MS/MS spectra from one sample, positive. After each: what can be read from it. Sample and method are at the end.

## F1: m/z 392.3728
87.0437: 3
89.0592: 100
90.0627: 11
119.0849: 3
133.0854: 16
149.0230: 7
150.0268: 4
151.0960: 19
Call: [M+NH4]+ of C22H46O4; a weak lead is 2-[2-(2-hexadecoxyethoxy)ethoxy]ethanol, CCCCCCCCCCCCCCCCOCCOCCOCCO or something close to it. (p = 0.67). It comes off at 903 s.
Possible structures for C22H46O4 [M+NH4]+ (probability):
67% 2-[2-(2-hexadecoxyethoxy)ethoxy]ethanol, CCCCCCCCCCCCCCCCOCCOCCOCCO
33% not listed
Fragment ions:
m/z 151.0960 C6H15O4+

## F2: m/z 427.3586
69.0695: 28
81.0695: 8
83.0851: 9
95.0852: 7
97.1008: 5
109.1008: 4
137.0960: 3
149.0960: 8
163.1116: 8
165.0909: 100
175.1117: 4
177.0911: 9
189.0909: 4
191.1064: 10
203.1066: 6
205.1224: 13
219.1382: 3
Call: [M+H]+ of C29H46O2; a weak lead is CC(C)=CCCC(C)=CCCC(C)CCCC1(C)CCc2c(C)c(O)c(C)c(C)c2O1 or something close to it. (p = 0.51). It comes off at 905 s.
Possible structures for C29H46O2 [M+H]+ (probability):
30% CC(C)=CCCC(C)=CCCC(C)CCCC1(C)CCc2c(C)c(O)c(C)c(C)c2O1
70% not listed
Fragment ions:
m/z 69.0695 C5H9+
m/z 81.0695 C6H9+
m/z 83.0851 C6H11+
m/z 95.0852 C7H11+
m/z 97.1008 C7H13+
m/z 149.0960 C10H13O+
m/z 163.1116 C11H15O+
m/z 165.0909 C10H13O2+
m/z 175.1117 C12H15O+
m/z 177.0911 C11H13O2+
m/z 191.1064 C12H15O2+
m/z 203.1066 C13H15O2+
m/z 205.1224 C13H17O2+

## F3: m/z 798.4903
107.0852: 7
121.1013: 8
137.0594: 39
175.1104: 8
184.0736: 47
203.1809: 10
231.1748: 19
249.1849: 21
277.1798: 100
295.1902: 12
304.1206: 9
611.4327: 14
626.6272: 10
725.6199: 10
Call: Fragments with one fitting formula: 121.1013 C9H13+, 107.0852 C8H11+. It comes off at 905 s.

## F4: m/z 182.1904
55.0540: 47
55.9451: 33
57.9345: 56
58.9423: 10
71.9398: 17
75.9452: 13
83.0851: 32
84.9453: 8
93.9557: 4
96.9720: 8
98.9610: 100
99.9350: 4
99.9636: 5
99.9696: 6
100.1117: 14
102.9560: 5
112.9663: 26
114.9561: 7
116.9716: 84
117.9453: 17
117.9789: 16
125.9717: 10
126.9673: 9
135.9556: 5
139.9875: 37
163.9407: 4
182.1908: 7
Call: Composition C12H24N+; not identified further. Much of the strong signal is not assigned to this ion. It comes off at 905 s.

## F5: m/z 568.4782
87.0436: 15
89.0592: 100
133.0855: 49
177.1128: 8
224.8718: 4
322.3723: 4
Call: [M+NH4]+ of C30H62O8; a weak lead is CCCCCCCCCCCCCCCCOCCOCCOCCOCCOCCOCCOCCO or something close to it. Likely class: Organooxygen compounds. (p = 0.51). It comes off at 907 s.
Possible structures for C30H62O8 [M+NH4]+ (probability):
51% CCCCCCCCCCCCCCCCOCCOCCOCCOCCOCCOCCOCCO
49% not listed
Fragment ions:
m/z 87.0436 C4H7O2+

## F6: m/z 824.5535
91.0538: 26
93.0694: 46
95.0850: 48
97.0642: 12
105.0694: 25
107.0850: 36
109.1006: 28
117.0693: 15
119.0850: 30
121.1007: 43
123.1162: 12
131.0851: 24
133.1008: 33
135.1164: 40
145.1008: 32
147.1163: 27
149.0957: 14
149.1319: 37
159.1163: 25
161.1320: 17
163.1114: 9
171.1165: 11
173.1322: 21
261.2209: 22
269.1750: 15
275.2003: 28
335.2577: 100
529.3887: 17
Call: Fragments with one fitting formula: 173.1322 C13H17+, 171.1165 C13H15+, 163.1114 C11H15O+, 161.1320 C12H17+, 159.1163 C12H15+, 149.1319 C11H17+, 149.0957 C10H13O+, 147.1163 C11H15+, 145.1008 C11H13+, 135.1164 C10H15+, 133.1008 C10H13+, 131.0851 C10H11+, 123.1162 C9H15+, 121.1007 C9H13+, 119.0850 C9H11+, 117.0693 C9H9+, 109.1006 C8H13+, 107.0850 C8H11+, 105.0694 C8H9+, 95.0850 C7H11+, 93.0694 C7H9+, 91.0538 C7H7+. Commonly read as 91.0538 (benzyl or tropylium), though other structures fit. It comes off at 908 s.

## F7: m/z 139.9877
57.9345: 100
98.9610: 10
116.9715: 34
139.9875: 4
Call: Likely inorganic or metal-containing ion. (p = 0.80). It comes off at 912 s.

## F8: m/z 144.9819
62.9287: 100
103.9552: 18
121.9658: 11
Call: Likely inorganic or metal-containing ion. (p = 0.80). It comes off at 912 s.

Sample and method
Organism or sample type: Piper arboreum
Method: Orbitrap ID-X, LC-MS/MS
Data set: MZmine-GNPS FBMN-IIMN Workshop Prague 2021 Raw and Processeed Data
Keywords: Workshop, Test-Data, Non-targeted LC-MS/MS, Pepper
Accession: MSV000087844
